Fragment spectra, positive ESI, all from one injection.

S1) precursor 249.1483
249.147 [100] [C15H21O3+ precursor], 231.135 [42], 231.100 [14], 213.127 [29] [C15H17O+ (loss of 2 H2O)], 205.061 [31], 203.143 [29] [C14H19O+ (loss of CH2O2)], 203.107 [18] [C13H15O2+ (loss of C2H6O)], 191.107 [20] [C12H15O2+ (loss of C3H6O)], 189.127 [46] [C13H17O+ (loss of C2H4O2)], 189.091 [16] [C12H13O2+ (loss of C3H8O)], 185.132 [32] [C14H17+ (loss of CH2O2 + H2O)], 175.111 [24] [C12H15O+ (loss of C3H6O2)], 173.096 [16] [C12H13O+ (loss of C3H8O2)], 171.117 [23] [C13H15+ (loss of C2H6O3)], 161.132 [19] [C12H17+ (loss of C3H4O3)], 161.096 [30] [C11H13O+ (loss of C4H8O2)], 157.101 [17] [C12H13+ (loss of C3H8O3)], 147.116 [18], 147.080 [15] [C10H11O+], 147.055 [23], 145.101 [29], 143.086 [19] [C11H11+], 135.080 [14] [C9H11O+], 133.101 [20], 131.086 [18] [C10H11+], 127.076 [16] [C7H11O2+], 123.080 [26] [C8H11O+], 121.064 [12] [C8H9O+], 119.086 [18] [C9H11+], 111.080 [18] [C7H11O+], 109.064 [14] [C7H9O+], 107.085 [14] [C8H11+], 105.070 [25] [C8H9+], 95.085 [19] [C7H11+], 93.069 [15] [C7H9+], 81.070 [12] [C6H9+]
Annotation: Likely formula C15H20O3 ([M+H]+, ion C15H21O3+). Eluted at 2.6 min.

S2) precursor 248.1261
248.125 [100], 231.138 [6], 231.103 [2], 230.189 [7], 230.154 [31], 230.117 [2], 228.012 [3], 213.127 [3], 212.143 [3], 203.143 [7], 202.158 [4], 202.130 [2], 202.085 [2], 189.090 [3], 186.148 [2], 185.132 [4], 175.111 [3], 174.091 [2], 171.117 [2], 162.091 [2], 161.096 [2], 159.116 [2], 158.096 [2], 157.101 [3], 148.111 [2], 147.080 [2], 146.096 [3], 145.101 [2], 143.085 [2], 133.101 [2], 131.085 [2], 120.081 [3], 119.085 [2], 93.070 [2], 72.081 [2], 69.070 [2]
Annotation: Ion formula probably C12H19NNaO3+. This ion alone may not settle the call. Eluted at 2.6 min.

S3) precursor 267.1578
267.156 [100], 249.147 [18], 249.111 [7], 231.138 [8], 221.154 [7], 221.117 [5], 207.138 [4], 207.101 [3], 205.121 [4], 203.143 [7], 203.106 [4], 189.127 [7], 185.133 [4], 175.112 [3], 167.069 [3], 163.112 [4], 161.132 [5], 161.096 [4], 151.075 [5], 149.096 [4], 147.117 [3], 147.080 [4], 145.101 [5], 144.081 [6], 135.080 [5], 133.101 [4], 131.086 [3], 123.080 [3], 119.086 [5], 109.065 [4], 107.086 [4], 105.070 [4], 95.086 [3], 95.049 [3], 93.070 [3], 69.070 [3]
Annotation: Precursor loses H2O to 249.147, 2 H2O to 231.138, C2H6O to 221.117, C2H4O2 to 207.138. Small ions: 161.132 C12H17+, 149.096 C10H13O+, 147.080 C10H11O+, 144.081 C10H10N+, 135.080 C9H11O+, 131.086 C10H11+, 123.080 C8H11O+, 119.086 C9H11+, 109.065 C7H9O+, 107.086 C8H11+, 105.070 C8H9+, 95.086 C7H11+, 95.049 C6H7O+, 93.070 C7H9+, 69.070 C5H9+. No confident formula. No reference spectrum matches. Eluted at 2.6 min.

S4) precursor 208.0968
208.098 [7] [C11H14NO3+ precursor], 191.106 [40], 191.070 [16] [C11H11O3+ (loss of NH3)], 190.122 [100], 180.102 [15] [C10H14NO2+ (loss of CO)], 173.096 [7], 172.112 [59], 163.112 [26], 162.091 [18] [C10H12NO+ (loss of CH2O2)], 157.088 [5], 149.096 [8] [C10H13O+ (loss of CHNO2)], 149.060 [4], 147.117 [6], 145.101 [22], 135.080 [3], 131.085 [4] [C10H11+ (loss of CH3NO3)], 126.091 [10] [C7H12NO+ (loss of C4H2O2)], 121.101 [7], 119.085 [7] [C9H11+ (loss of C2H3NO3)], 109.065 [63] [C7H9O+ (loss of C4H5NO2)], 109.028 [4] [C6H5O2+ (loss of C5H9NO)], 108.081 [11] [C7H10N+], 108.044 [16] [C6H6NO+], 107.085 [5] [C8H11+], 105.070 [10] [C8H9+], 100.076 [33] [C5H10NO+], 98.060 [3], 95.049 [6] [C6H7O+], 94.065 [3], 93.070 [3], 91.054 [29] [C7H7+], 90.055 [26] [C3H8NO2+], 83.049 [3], 82.065 [65] [C5H8N+], 81.070 [17] [C6H9+], 57.070 [10] [C4H9+]
Annotation: Ion formula probably C11H14NO3+. Eluted at 2.7 min.

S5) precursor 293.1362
293.136 [100] [C14H22NaO5+ precursor], 276.159 [2], 275.125 [86] [C14H20NaO4+ (loss of H2O)], 229.123 [2], 209.081 [2], 187.112 [2], 172.075 [2], 163.075 [2], 159.117 [2], 128.107 [2], 123.117 [2], 119.086 [2], 109.101 [3], 109.065 [2], 107.085 [2], 95.085 [4] [C7H11+], 81.070 [5] [C6H9+], 67.055 [3]
Annotation: Likely formula C14H22O5 ([M+Na]+, ion C14H22NaO5+). Eluted at 2.7 min.

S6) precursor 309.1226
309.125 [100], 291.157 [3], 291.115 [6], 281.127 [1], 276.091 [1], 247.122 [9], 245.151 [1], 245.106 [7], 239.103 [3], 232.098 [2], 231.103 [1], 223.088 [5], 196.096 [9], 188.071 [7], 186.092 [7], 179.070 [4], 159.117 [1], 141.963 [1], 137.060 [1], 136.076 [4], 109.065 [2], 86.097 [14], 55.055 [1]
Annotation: Ion formula probably C18H17N2O3+. This scan alone may not settle the call. Eluted at 2.7 min.

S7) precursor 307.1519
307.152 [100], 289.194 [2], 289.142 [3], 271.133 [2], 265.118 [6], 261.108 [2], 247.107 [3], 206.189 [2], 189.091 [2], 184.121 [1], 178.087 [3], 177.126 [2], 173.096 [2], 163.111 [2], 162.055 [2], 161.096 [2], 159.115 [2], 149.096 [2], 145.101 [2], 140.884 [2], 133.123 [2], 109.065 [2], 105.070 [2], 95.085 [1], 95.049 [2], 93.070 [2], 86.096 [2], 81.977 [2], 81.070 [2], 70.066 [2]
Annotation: Precursor loses H2O to 289.142. Small ions: 149.096 C10H13O+, 109.065 C7H9O+, 105.070 C8H9+, 95.049 C6H7O+, 93.070 C7H9+, 86.096 C5H12N+, 81.070 C6H9+. No confident formula. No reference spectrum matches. Eluted at 2.8 min.

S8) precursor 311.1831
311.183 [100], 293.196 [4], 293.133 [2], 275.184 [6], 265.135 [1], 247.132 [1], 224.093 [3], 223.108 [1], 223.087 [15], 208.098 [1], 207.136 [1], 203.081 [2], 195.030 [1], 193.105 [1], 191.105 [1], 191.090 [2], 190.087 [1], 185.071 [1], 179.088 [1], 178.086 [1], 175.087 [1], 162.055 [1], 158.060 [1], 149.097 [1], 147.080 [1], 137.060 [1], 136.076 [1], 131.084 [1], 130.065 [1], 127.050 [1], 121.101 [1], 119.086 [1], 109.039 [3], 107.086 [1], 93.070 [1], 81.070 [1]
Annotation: Ion formula probably C15H28NaO5+. This scan alone may not settle the call. Eluted at 2.9 min.

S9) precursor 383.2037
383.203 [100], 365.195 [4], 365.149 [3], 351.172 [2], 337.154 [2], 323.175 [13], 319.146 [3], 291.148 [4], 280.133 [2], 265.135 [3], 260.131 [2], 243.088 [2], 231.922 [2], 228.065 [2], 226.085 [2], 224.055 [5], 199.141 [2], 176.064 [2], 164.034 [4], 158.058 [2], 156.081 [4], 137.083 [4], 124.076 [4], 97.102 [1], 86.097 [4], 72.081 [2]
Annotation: Small ions: 156.081 C11H10N+, 124.076 C7H10NO+, 86.097 C5H12N+, 72.081 C4H10N+. No confident formula. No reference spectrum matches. Eluted at 2.9 min.

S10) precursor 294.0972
294.098 [100] [C14H16NO6+ precursor], 277.191 [9], 277.144 [2], 276.310 [1], 276.194 [2], 276.161 [5], 276.126 [2], 259.133 [2], 251.091 [10] [C13H15O5+ (loss of HNCO)], 249.077 [1], 248.164 [8], 248.128 [1], 237.160 [2], 231.138 [2], 220.133 [6], 217.123 [2], 206.119 [6], 196.060 [3] [C9H10NO4+ (loss of C5H6O2)], 175.112 [1] [C12H15O+], 171.117 [2], 153.055 [3] [C8H9O3+], 143.052 [1], 138.055 [3] [C7H8NO2+], 136.120 [1], 123.043 [2] [C7H7O2+], 112.112 [3], 109.101 [1] [C8H13+], 107.086 [2] [C8H11+], 107.049 [3] [C7H7O+], 99.044 [6] [C5H7O2+], 98.060 [8] [C5H8NO+], 95.049 [1] [C6H7O+], 84.081 [2] [C5H10N+], 83.049 [1] [C5H7O+], 72.081 [6] [C4H10N+], 58.066 [1] [C3H8N+]
Annotation: Ion formula probably C14H16NO6+. Eluted at 3.0 min.

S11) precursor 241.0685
241.068 [65] [C9H14NaO6+ precursor], 223.132 [15], 213.127 [14], 213.092 [12], 209.044 [51], 205.123 [23], 199.112 [13], 195.117 [13], 195.101 [18], 185.096 [11], 183.102 [17], 181.122 [12], 181.047 [100] [C7H10NaO4+ (loss of C2H4O2)], 177.091 [10], 171.117 [12], 171.080 [10], 167.071 [12] [C9H11O3+ (loss of H3NaO3)], 167.034 [12] [C8H7O4+ (loss of CH7NaO2)], 161.132 [12], 159.065 [40] [C7H11O4+ (loss of C2H3NaO2)], 157.102 [9], 155.085 [11], 155.072 [10], 149.096 [10], 137.096 [11], 133.101 [14], 123.081 [11] [C8H11O+], 121.101 [29], 111.081 [11] [C7H11O+], 109.065 [15] [C7H9O+], 107.086 [21], 105.070 [9] [C8H9+], 95.086 [9] [C7H11+], 93.070 [16] [C7H9+], 81.070 [13] [C6H9+], 69.070 [13] [C5H9+]
Annotation: Ion formula probably C9H14NaO6+. Eluted at 3.0 min.

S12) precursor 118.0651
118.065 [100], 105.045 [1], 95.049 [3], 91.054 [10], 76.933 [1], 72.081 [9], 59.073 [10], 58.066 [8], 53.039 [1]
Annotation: The ion is C8H8N+. Eluted at 3.0 min.

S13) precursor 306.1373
306.135 [28] [C13H24NO5S+ precursor], 289.145 [4], 288.195 [6], 288.160 [14], 288.131 [3], 270.150 [4], 260.135 [3], 232.134 [3], 199.133 [5] [C11H19O3+], 181.121 [9] [C11H17O2+], 163.112 [16] [C11H15O+], 161.096 [3], 153.128 [7] [C10H17O+], 145.101 [7], 143.085 [2], 137.132 [19] [C10H17+], 136.062 [2], 135.117 [10], 126.022 [3], 121.101 [7], 119.085 [3], 109.101 [4], 107.085 [7] [C8H11+], 105.070 [3], 97.065 [2], 95.086 [100] [C7H11+], 93.070 [9] [C7H9+], 91.054 [2], 83.086 [4], 83.049 [2], 81.070 [34] [C6H9+], 71.049 [3], 69.070 [5] [C5H9+], 69.034 [8] [C4H5O+], 67.055 [6] [C5H7+], 59.050 [4]
Annotation: Ion formula probably C13H24NO5S+. Eluted at 3.0 min.

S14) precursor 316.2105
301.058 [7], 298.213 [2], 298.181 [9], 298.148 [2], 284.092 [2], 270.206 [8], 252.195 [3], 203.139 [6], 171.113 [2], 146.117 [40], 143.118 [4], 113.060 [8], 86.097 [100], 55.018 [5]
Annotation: Small ions: 146.117 C7H16NO2+, 113.060 C6H9O2+, 86.097 C5H12N+. No confident formula. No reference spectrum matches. Eluted at 3.2 min.

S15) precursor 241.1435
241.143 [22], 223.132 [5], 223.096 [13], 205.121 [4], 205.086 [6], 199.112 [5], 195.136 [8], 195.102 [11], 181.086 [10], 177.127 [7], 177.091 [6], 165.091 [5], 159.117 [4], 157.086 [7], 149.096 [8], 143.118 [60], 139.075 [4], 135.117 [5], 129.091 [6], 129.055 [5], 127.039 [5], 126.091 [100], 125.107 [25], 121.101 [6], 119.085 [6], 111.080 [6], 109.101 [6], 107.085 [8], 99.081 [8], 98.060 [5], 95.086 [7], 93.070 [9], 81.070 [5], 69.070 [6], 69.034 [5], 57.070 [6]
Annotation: Ion formula probably C13H21O4+. Some main peaks are unassigned, so the spectrum may be mixed. Eluted at 3.2 min.

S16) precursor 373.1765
373.175 [100] [C20H25N2O5+ precursor], 356.173 [6] [C20H24N2O4+•], 355.164 [16] [C20H23N2O4+ (loss of H2O)], 341.103 [8], 339.170 [2], 338.162 [11] [C20H22N2O3+•], 337.155 [6] [C20H21N2O3+ (loss of 2 H2O)], 313.107 [2] [C18H17O5+ (loss of C2H8N2)], 310.167 [1], 309.159 [8] [C19H21N2O2+ (loss of CH2O2 + H2O)], 297.160 [28] [C18H21N2O2+ (loss of C2H4O3)], 280.073 [2], 279.149 [3] [C18H19N2O+ (loss of C2H6O4)], 279.063 [1], 265.133 [3] [C17H17N2O+], 252.079 [1], 232.097 [2] [C13H14NO3+], 228.134 [2], 200.139 [6], 193.159 [1] [C13H21O+], 193.110 [1], 183.113 [2] [C9H15N2O2+], 175.148 [2] [C13H19+], 172.075 [2] [C11H10NO+], 160.076 [2] [C10H10NO+], 155.118 [1] [C8H15N2O+], 149.060 [1] [C9H9O2+], 146.117 [1] [C7H16NO2+], 141.102 [1] [C7H13N2O+], 135.117 [4], 121.089 [20], 119.085 [1] [C9H11+], 109.101 [3] [C8H13+], 108.081 [16] [C7H10N+], 86.096 [10] [C5H12N+], 72.081 [3] [C4H10N+]
Annotation: Ion formula probably C20H25N2O5+. Eluted at 3.2 min.

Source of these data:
Source given for the study: environmental samples
Mass spectrometer: Q Exactive
Method: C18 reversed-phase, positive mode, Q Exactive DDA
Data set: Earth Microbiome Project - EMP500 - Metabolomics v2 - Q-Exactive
